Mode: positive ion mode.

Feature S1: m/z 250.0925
119.036 2
129.100 4
130.085 2
136.061 100 C5H6N5+
137.043 2
137.064 11
156.909 2
175.107 3
203.107 4
250.092 70 C10H12N5O3+ precursor
What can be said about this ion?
Ion C10H12N5O3+, likely [M+H]+ of C10H11N5O3; structure open. This scan alone may not settle the call. Confidence 0.70. Retention time: 98 s.
Structure candidates for C10H11N5O3 [M+H]+, most likely first: Nc1ncnc2c1ncn2C1OC(CO)C=C1O, p=8%; Nc1ncnc2c1ncn2C1C=C(O)C(CO)O1 (in silico), p=5%; Nc1ncnc2c1ncn2C1OC(CO)C2OC21, p=3%; other, p=84%

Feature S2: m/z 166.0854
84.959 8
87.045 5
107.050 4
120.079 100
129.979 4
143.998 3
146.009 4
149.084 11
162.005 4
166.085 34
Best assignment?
Tentative composition C9H12NO2+. This scan alone may not settle the call. Retention time: 99 s.

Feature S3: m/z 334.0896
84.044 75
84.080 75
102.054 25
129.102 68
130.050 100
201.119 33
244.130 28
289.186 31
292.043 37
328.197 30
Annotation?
Mass differences fit C3H6 to 292.043. Fragments with one fitting formula: 130.050 C5H8NO3+, 129.102 C6H13N2O+, 84.080 C5H10N+, 84.044 C4H6NO+. Often a marker: 84.080 (lysine or pipecolate immonium), 84.044 (glutamate or glutamine fragment); isomers are possible. No formula scored well. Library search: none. Retention time: 99 s.

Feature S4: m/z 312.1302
86.094 7
99.053 5
129.102 10 C6H13N2O+
180.087 100 C7H10N5O+
181.088 16
222.761 5
247.111 6
265.833 5
282.169 7
288.078 5
Best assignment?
[M+H]+ of C12H17N5O5; best candidate, uncertain: N2,N2-Dimethylguanosine, CN(C)c1nc2c(ncn2C2OC(CO)C(O)C2O)c(=O)[nH]1. Confidence 0.56. Retention time: 104 s.
Structure candidates for C12H17N5O5 [M+H]+, most likely first: N2,N2-Dimethylguanosine, CN(C)c1nc2c(ncn2C2OC(CO)C(O)C2O)c(=O)[nH]1, p=56%; other, p=44%

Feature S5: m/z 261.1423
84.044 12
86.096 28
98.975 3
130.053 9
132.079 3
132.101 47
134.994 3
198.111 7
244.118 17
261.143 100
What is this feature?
Mass differences fit C5H7NO3 to 132.101. Fragments with one fitting formula: 86.096 C5H12N+, 84.044 C4H6NO+. Often a marker: 86.096 (leucine or isoleucine immonium), 84.044 (glutamate or glutamine fragment); isomers are possible. No formula scored well. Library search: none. Retention time: 108 s.

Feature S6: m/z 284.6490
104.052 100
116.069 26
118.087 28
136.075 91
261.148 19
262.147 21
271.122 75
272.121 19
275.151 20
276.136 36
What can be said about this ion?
No formula scored well. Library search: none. Retention time: 110 s.

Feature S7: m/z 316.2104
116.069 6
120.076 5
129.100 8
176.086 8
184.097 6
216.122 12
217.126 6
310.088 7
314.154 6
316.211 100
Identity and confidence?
Tentative composition C16H30NO5+. This scan alone may not settle the call. Retention time: 111 s.

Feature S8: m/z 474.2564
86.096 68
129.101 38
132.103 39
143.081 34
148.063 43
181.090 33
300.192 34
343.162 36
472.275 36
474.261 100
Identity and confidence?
Fragments with one fitting formula: 143.081 C6H11N2O2+, 86.096 C5H12N+. Often a marker: 86.096 (leucine or isoleucine immonium); isomers are possible. No formula scored well. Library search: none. Retention time: 112 s.

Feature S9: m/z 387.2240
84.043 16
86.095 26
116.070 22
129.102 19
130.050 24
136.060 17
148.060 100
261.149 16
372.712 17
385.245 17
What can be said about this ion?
Fragments with one fitting formula: 129.102 C6H13N2O+, 116.070 C5H10NO2+. No formula scored well. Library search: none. Retention time: 113 s.

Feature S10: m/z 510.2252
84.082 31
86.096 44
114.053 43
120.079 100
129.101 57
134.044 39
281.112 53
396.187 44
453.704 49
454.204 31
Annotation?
Fragments with one fitting formula: 86.096 C5H12N+. Often a marker: 86.096 (leucine or isoleucine immonium); isomers are possible. No formula scored well. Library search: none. Retention time: 115 s.

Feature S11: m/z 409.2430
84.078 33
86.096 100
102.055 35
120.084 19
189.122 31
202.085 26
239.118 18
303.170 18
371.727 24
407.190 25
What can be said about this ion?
Tentative composition C20H33N4O5+. This spectrum alone may not be enough to confirm it. Retention time: 117 s.

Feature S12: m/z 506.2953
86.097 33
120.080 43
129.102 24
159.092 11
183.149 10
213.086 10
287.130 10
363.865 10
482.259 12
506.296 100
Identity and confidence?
Fragments with one fitting formula: 159.092 C10H11N2+, 129.102 C6H13N2O+, 120.080 C8H10N+, 86.097 C5H12N+. Often a marker: 159.092 (tryptophan immonium), 120.080 (phenylalanine immonium), 86.097 (leucine or isoleucine immonium); isomers are possible. No formula scored well. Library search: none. Retention time: 118 s.

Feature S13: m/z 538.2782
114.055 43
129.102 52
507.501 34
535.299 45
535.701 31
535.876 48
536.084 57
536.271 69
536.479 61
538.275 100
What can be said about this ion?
Fragments with one fitting formula: 129.102 C6H13N2O+. No formula scored well. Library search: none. Retention time: 119 s.

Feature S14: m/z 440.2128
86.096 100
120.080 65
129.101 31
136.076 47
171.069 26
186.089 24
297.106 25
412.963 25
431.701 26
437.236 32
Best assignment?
Fragments with one fitting formula: 120.080 C8H10N+, 86.096 C5H12N+. Often a marker: 120.080 (phenylalanine immonium), 86.096 (leucine or isoleucine immonium); isomers are possible. No formula scored well. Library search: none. Retention time: 121 s.

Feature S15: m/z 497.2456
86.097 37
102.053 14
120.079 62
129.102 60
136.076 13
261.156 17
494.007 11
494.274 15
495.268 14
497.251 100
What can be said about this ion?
Fragments with one fitting formula: 129.102 C6H13N2O+, 86.097 C5H12N+. Often a marker: 86.097 (leucine or isoleucine immonium); isomers are possible. No formula scored well. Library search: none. Retention time: 122 s.

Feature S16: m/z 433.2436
86.096 20 C5H12N+
120.081 29 C8H10N+
141.104 16
169.096 15 C8H13N2O2+
197.124 15 C5H17N4O4+
219.135 11 C12H17N3O+•
245.127 12 C14H17N2O2+
362.209 9 C22H26N4O+•
431.659 15
433.244 100 C22H33N4O5+ precursor
What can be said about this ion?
Tentative composition C22H33N4O5+. Confidence 0.55. Retention time: 123 s.

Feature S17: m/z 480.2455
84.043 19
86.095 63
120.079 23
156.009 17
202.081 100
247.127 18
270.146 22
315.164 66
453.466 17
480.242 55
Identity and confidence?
Fragments with one fitting formula: 86.095 C5H12N+. No formula scored well. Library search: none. Retention time: 124 s.

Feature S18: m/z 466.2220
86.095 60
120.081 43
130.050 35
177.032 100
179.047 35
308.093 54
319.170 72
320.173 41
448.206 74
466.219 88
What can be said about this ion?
Tentative composition C19H36N3O8S+. This scan alone may not settle the call. Retention time: 126 s.

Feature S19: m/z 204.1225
86.095 30
132.104 13
158.118 100 C8H16NO2+ (CH2O2 lost)
162.996 6
181.026 5
181.988 5
183.039 6
186.110 9
188.065 8
204.123 48 C9H18NO4+ precursor
What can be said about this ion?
Composition C9H18NO4+; not identified further. Class: Carboxylic acids and derivatives. This scan alone may not settle the call. Confidence 0.90. Retention time: 126 s.

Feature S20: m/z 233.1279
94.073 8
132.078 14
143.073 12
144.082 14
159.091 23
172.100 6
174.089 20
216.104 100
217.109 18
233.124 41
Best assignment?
Tentative composition C13H17N2O2+. This spectrum alone may not be enough to confirm it. Retention time: 128 s.

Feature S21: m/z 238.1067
79.053 6 C6H7+
115.054 8 C9H7+
117.069 9 C9H9+
120.080 100 C8H10N+
121.084 17
136.934 7
166.086 24 C9H12NO2+ (C3H4O2 lost)
166.119 11
190.968 9
192.103 49
Best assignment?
[M+H]+ of C12H15NO4; a weak lead is N-lactoyl-phenylalanine, CC(O)C(=O)NC(Cc1ccccc1)C(=O)O or something close to it. This scan alone may not settle the call. Confidence 0.59. Retention time: 131 s.
Structure candidates for C12H15NO4 [M+H]+, most likely first: N-lactoyl-phenylalanine, CC(O)C(=O)NC(Cc1ccccc1)C(=O)O, p=29%; 3-hydroxypropionyl phenylalanine, O=C(CCO)NC(Cc1ccccc1)C(=O)O, p=5%; other, p=66%

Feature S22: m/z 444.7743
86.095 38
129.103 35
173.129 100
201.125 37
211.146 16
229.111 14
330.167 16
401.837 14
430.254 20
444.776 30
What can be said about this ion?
No formula scored well. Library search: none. Retention time: 133 s.

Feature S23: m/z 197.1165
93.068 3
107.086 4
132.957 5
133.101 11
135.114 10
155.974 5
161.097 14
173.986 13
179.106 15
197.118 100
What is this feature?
Tentative composition C11H17O3+. This scan alone may not settle the call. Retention time: 135 s.

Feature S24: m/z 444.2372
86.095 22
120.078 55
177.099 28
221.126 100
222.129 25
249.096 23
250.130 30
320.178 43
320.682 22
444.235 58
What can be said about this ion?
No formula scored well. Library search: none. Retention time: 137 s.

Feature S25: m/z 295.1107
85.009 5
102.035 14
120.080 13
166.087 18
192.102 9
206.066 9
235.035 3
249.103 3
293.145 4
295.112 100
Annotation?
Fragments with one fitting formula: 120.080 C8H10N+. Often a marker: 120.080 (phenylalanine immonium); isomers are possible. No formula scored well. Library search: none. Retention time: 139 s.

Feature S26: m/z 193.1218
128.061 19 C10H8+•
131.085 100 C10H11+ (C2H6O2 lost)
143.083 64
144.091 9
145.099 10
151.949 9
161.095 19 C11H13O+ (CH4O lost)
163.052 14
168.940 14
193.121 10 C12H17O2+ precursor
What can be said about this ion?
Tentative composition C12H17O2+. This ion alone may not settle the call. Confidence 0.86. Retention time: 159 s.

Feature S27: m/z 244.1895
79.054 7 C6H7+
84.089 13
85.010 9
114.085 7
180.181 7
181.161 11
183.145 7
225.018 10
226.179 100 C13H24NO2+ (H2O lost)
227.181 11
Identity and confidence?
Ion C13H26NO3+, likely [M+H]+ of C13H25NO3; structure open. This scan alone may not settle the call. Confidence 0.84. Retention time: 164 s.

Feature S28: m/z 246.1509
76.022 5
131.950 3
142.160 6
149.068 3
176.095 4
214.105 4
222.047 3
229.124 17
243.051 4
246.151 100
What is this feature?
Tentative composition C12H24NO2S+. This scan alone may not settle the call. Retention time: 168 s.

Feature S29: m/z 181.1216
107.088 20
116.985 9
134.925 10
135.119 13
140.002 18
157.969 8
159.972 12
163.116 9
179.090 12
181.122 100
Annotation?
Composition C11H17O2+; not identified further. This scan alone may not settle the call. Retention time: 176 s.

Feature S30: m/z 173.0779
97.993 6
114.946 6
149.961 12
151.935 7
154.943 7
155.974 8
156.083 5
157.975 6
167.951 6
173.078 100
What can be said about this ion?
Tentative composition C6H14NaO4+. This ion alone may not settle the call. Retention time: 179 s.

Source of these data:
Organism or sample type: Mus musculus
Instrument: Bruker impact HD (Q-TOF)
Preparation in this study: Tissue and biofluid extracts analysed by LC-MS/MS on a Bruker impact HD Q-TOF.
Run details: time: embryonic day 17.5
Project: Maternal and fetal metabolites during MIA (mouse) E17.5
